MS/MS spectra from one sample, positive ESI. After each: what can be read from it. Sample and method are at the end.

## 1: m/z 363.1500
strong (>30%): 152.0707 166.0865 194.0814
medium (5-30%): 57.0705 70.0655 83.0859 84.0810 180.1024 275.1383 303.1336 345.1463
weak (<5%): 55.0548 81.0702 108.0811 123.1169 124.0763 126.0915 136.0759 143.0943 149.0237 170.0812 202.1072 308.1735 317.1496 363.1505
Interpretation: Small ions: 84.0810 C5H10N+, 83.0859 C6H11+, 70.0655 C4H8N+, 57.0705 C4H9+. Formula candidates: C15H28N2O4PS+ (88% of fragment height); C13H23N4O8+ (83% of fragment height). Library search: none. Observed at 2.4 min.

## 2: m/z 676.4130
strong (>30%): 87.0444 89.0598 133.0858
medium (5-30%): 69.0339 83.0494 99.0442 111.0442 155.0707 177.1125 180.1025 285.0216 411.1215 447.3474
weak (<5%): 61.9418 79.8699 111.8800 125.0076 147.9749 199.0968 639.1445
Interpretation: Best ion formula, uncertain: C30H62NO15+. Observed at 2.5 min.
Fragment ions: 69.0339 C4H5O+; 83.0494 C5H7O+; 87.0444 C4H7O2+; 89.0598 C4H9O2+; 99.0442 C5H7O2+; 111.0442 C6H7O2+; 125.0076 C2H5O6+; 133.0858 C6H13O3+; 155.0707 C8H11O3+; 177.1125 C8H17O4+; 180.1025 C10H14NO2+; 447.3474 C28H47O4+
Structure candidates for C30H58O15 [M+NH4]+, most likely first: 0.12 CCOCCOCCOCCOCCOCCOC1COC2C(OCCOCCOCCOCCOCCOCCO)COC12 (in silico); 0.88 not listed

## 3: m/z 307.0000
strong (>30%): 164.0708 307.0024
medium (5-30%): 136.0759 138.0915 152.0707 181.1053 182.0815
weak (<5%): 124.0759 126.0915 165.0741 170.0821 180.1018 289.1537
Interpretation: No formula scored well. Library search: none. Observed at 2.5 min.

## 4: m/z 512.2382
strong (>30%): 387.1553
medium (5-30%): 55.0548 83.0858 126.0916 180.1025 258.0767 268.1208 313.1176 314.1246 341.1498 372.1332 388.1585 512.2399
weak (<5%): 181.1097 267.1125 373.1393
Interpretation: Small ions: 126.0916 C7H12NO+, 83.0858 C6H11+, 55.0548 C4H7+. No formula scored well. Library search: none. Observed at 2.5 min.

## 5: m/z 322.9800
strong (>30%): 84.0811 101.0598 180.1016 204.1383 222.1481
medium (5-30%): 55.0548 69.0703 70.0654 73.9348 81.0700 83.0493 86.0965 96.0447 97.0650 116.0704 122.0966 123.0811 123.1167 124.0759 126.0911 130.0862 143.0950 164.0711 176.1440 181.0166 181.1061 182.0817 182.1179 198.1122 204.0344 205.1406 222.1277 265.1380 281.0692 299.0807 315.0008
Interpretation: Small ions: 122.0966 C8H12N+, 116.0704 C5H10NO2+, 96.0447 C5H6NO+, 86.0965 C5H12N+, 84.0811 C5H10N+, 83.0493 C5H7O+, 81.0700 C6H9+, 70.0654 C4H8N+, 69.0703 C5H9+, 55.0548 C4H7+. No formula scored well. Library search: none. Observed at 2.5 min.

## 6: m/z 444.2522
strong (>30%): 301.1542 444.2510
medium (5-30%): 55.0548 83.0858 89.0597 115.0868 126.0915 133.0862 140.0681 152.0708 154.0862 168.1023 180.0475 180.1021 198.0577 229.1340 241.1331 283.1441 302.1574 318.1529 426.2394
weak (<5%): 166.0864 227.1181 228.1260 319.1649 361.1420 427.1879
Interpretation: Ion C24H34N3O5+, likely [M+H]+ of C24H33N3O5; structure open. Observed at 2.9 min.
Fragment ions: 55.0548 C4H7+; 83.0858 C6H11+; 115.0868 C5H11N2O+; 126.0915 C7H12NO+; 152.0708 C8H10NO2+; 154.0862 C8H12NO2+; 168.1023 C9H14NO2+; 180.1021 C10H14NO2+; 229.1340 C14H17N2O+; 241.1331 C15H17N2O+; 283.1441 C17H19N2O2+; 301.1542 C17H21N2O3+; 426.2394 C24H32N3O4+ loss of H2O; 444.2510 precursor

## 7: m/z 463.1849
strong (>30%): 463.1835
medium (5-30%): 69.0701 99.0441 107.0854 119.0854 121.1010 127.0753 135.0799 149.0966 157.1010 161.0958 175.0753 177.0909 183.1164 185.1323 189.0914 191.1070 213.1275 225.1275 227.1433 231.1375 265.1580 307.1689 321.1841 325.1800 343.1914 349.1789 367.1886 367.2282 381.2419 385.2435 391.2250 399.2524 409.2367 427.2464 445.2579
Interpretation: Composition C24H28N2NaO6+; not identified further. Likely class: Cinnamic acids and derivatives. This ion alone may not settle the call. Observed at 3.2 min.
Fragment ions: 69.0701 C5H9+; 99.0441 C5H7O2+; 107.0854 C8H11+; 119.0854 C9H11+; 121.1010 C9H13+; 127.0753 C7H11O2+; 135.0799 C9H11O+; 149.0966 C10H13O+; 157.1010 C12H13+; 161.0958 C11H13O+; 175.0753 C11H11O2+; 177.0909 C11H13O2+; 183.1164 C14H15+; 185.1323 C14H17+; 189.0914 C12H13O2+; 191.1070 C12H15O2+; 213.1275 C15H17O+; 225.1275 C16H17O+; 227.1433 C16H19O+; 231.1375 C15H19O2+; 307.1689 C21H23O2+; 325.1800 C21H25O3+; 343.1914 C21H27O4+; 463.1835 precursor

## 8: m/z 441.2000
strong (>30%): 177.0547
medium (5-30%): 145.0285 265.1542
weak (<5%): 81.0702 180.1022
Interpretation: [M+H]+ of C24H28N2O6, probably Diferuloyl putrescine, COc1cc(C=CC(=O)NCCCCNC(=O)C=Cc2ccc(O)c(OC)c2)ccc1O. Likely class: Cinnamic acids and derivatives. Observed at 3.2 min.
Fragment ions: 145.0285 C9H5O2+; 177.0547 C10H9O3+ feruloyl acylium; 180.1022 C10H14NO2+; 265.1542 C14H21N2O3+ (*NCCCCNC(=O)C=Cc1ccc(O)c(OC)c1)
Structure candidates for C24H28N2O6 [M+H]+, most likely first: 0.83 Diferuloyl putrescine, COc1cc(C=CC(=O)NCCCCNC(=O)C=Cc2ccc(O)c(OC)c2)ccc1O; 0.17 not listed

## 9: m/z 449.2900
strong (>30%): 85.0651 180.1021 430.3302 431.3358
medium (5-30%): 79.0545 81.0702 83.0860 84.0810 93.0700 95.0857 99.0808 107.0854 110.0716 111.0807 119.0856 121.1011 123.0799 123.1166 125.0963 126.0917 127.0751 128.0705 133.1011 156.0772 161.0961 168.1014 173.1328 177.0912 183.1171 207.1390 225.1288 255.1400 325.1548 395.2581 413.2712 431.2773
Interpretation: Mass differences fit 2 H2O to 413.2712. Small ions: 173.1328 C13H17+, 133.1011 C10H13+, 126.0917 C7H12NO+, 125.0963 C8H13O+, 123.1166 C9H15+, 121.1011 C9H13+, 119.0856 C9H11+, 111.0807 C7H11O+, 107.0854 C8H11+, 99.0808 C6H11O+, 95.0857 C7H11+, 93.0700 C7H9+, 85.0651 C5H9O+, 84.0810 C5H10N+, 83.0860 C6H11+, 81.0702 C6H9+, 79.0545 C6H7+. No formula scored well. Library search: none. Observed at 3.2 min.

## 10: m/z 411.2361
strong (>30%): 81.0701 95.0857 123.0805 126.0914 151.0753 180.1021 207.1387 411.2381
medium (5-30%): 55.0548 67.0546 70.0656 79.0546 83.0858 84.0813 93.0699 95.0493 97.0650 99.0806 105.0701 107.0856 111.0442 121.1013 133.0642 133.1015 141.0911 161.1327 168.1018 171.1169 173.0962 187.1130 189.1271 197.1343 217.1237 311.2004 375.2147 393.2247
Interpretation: Small ions: 171.1169 C13H15+, 161.1327 C12H17+, 133.1015 C10H13+, 121.1013 C9H13+, 107.0856 C8H11+, 105.0701 C8H9+, 97.0650 C6H9O+, 95.0857 C7H11+, 93.0699 C7H9+, 84.0813 C5H10N+, 83.0858 C6H11+, 81.0701 C6H9+, 79.0546 C6H7+, 70.0656 C4H8N+, 67.0546 C5H7+, 55.0548 C4H7+. No formula scored well. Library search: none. Observed at 3.3 min.

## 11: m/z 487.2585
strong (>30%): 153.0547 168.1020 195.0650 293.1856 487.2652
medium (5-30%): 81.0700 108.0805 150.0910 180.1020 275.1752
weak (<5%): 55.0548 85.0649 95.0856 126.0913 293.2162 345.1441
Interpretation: Small ions: 108.0805 C7H10N+, 81.0700 C6H9+. Formula candidates: C30H35N2O4+ (92% of fragment height). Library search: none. Observed at 3.4 min.

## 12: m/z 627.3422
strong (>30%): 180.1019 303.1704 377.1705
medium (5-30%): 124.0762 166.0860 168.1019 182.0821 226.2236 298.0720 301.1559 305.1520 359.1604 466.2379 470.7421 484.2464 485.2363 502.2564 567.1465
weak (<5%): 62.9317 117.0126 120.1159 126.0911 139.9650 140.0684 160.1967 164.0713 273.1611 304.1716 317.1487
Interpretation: Ion C33H47N4O8+, likely [M+H]+ of C33H46N4O8; structure open. Likely class: Tetrapyrroles and derivatives. Observed at 3.4 min.
Fragment ions: 124.0762 C7H10NO+; 126.0911 C7H12NO+; 164.0713 C9H10NO2+; 166.0860 C9H12NO2+; 168.1019 C9H14NO2+; 180.1019 C10H14NO2+; 182.0821 C9H12NO3+; 273.1611 C16H21N2O2+; 298.0720 C16H12NO5+; 301.1559 C17H21N2O3+; 303.1704 C17H23N2O3+; 317.1487 C17H21N2O4+; 359.1604 C19H23N2O5+; 377.1705 C19H25N2O6+; 466.2379 C31H32NO3+

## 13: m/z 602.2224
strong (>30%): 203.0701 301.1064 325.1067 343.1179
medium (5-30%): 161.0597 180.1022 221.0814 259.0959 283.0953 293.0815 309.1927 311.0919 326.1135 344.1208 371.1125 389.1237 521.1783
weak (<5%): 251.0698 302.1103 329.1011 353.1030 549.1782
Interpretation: Ion C30H36NO12+, likely [M+NH4]+ of C30H32O12; structure open. Observed at 3.5 min.
Fragment ions: 161.0597 C10H9O2+; 180.1022 C10H14NO2+; 203.0701 C12H11O3+; 221.0814 C12H13O4+; 259.0959 C15H15O4+; 283.0953 C17H15O4+; 293.0815 C18H13O4+; 301.1064 C17H17O5+; 311.0919 C18H15O5+; 325.1067 C19H17O5+; 329.1011 C18H17O6+; 343.1179 C19H19O6+; 371.1125 C20H19O7+; 389.1237 C20H21O8+; 521.1783 C29H29O9+ loss of CH7NO3; 549.1782 C30H29O10+ loss of 2 H2O + NH3

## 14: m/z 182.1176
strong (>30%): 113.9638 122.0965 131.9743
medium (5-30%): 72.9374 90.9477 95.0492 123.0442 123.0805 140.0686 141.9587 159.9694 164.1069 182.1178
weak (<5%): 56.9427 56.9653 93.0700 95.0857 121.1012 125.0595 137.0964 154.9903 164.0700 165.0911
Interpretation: Ion C10H16NO2+, likely [M+H]+ of C10H15NO2; structure open. Some main peaks are unassigned, so the spectrum may be mixed. Observed at 3.5 min.

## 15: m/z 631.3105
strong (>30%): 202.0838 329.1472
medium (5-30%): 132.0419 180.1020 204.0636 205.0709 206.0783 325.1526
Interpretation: Best ion formula, uncertain: C33H44N4NaO7+. Observed at 3.6 min.
Fragment ions: 132.0419 C6H7NNaO+; 180.1020 C10H14NO2+; 202.0838 C10H13NNaO2+; 204.0636 C9H11NNaO3+
Structure candidates for C33H44N4O7 [M+Na]+, most likely first: 0.25 CCC1=C(C)C(Cc2[nH]c(Cc3[nH]c(CC4NC(=O)C(C)=C4CCO)c(C)c3CCC(=O)O)c(CCC(=O)O)c2C)NC1=O; 0.75 not listed

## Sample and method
Mass spectrometer: Q Exactive
Sample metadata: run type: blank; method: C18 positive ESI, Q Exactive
Title: Amerindians UrbanizationGradient
Keywords: feces, urine, skin, urban
MassIVE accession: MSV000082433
